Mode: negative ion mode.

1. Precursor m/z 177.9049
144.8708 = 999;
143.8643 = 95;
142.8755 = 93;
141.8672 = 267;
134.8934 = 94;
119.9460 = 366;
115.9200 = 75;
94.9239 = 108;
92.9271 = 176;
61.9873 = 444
Reads as inorganic or metal-containing ion. tR 411 s. Energy setting: 40.

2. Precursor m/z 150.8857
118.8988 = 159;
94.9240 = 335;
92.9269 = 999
Reads as inorganic or metal-containing ion. tR 409 s. Energy setting: 40.

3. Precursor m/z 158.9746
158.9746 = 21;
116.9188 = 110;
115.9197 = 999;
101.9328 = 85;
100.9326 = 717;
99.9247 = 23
Reads as inorganic or metal-containing ion. tR 416 s. Energy setting: 40.

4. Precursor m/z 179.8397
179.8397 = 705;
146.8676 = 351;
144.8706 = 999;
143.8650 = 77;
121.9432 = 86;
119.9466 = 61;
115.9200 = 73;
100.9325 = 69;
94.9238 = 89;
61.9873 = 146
Reads as inorganic or metal-containing ion. tR 416 s. Energy setting: 40.

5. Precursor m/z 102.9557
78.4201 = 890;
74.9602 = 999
Reads as inorganic or metal-containing ion. This scan alone may not settle the call. tR 402 s. Energy setting: 40.

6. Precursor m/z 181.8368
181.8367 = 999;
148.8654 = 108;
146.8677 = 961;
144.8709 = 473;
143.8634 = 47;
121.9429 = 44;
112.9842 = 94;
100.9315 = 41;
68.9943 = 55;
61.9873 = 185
Reads as inorganic or metal-containing ion. tR 416 s. Energy setting: 40.

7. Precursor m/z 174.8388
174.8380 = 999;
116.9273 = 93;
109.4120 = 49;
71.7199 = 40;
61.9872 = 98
Reads as inorganic or metal-containing ion. This scan alone may not settle the call. tR 401 s. Energy setting: 40.

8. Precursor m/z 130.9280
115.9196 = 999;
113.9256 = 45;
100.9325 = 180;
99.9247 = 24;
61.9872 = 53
Reads as inorganic or metal-containing ion. The spectrum may be mixed. tR 413 s. Energy setting: 40.

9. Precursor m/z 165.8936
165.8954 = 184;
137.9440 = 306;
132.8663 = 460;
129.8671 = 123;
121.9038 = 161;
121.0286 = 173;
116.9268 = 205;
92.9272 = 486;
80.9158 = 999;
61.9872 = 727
Reads as inorganic or metal-containing ion. tR 395 s. Energy setting: 40.

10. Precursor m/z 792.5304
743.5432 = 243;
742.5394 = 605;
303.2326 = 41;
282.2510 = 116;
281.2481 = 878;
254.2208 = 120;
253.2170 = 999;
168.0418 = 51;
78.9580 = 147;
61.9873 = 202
Tentative composition C42H80ClNO8P-. tR 398 s. Energy setting: 40.

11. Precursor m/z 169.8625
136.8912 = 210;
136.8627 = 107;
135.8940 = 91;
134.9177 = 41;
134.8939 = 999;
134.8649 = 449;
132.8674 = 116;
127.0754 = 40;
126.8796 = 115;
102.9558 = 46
Reads as inorganic or metal-containing ion. tR 408 s. Energy setting: 40.

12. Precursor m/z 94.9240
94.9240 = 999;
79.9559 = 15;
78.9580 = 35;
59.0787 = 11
Reads as inorganic or metal-containing ion. This scan alone may not settle the call. tR 396 s. Energy setting: 40.

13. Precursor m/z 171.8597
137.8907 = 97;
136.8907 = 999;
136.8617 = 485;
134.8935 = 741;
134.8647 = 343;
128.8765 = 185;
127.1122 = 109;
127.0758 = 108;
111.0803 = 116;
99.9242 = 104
Reads as inorganic or metal-containing ion. tR 410 s. Energy setting: 40.

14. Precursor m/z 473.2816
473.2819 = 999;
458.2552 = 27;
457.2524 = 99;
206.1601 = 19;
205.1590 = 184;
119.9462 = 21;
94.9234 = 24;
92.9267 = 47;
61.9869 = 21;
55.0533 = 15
Tentative composition C28H42O4P-. The call may need more than this one scan. tR 396 s. Energy setting: 40.

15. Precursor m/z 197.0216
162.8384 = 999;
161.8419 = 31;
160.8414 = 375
Reads as inorganic or metal-containing ion. The spectrum may be mixed. tR 399 s. Energy setting: 40.

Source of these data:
Source: Homo sapiens
Mass spectrometer: Thermo Q Exactive HF-X Orbitrap
Method: negative ion mode
Genotype: ESRP1 knockdown (shRNA)
Strain: SNU-668 Erastin-resistant
Material: gastric cancer cells
Sample: sample source: siESRP1_1; treatment: Knockout
Dataset: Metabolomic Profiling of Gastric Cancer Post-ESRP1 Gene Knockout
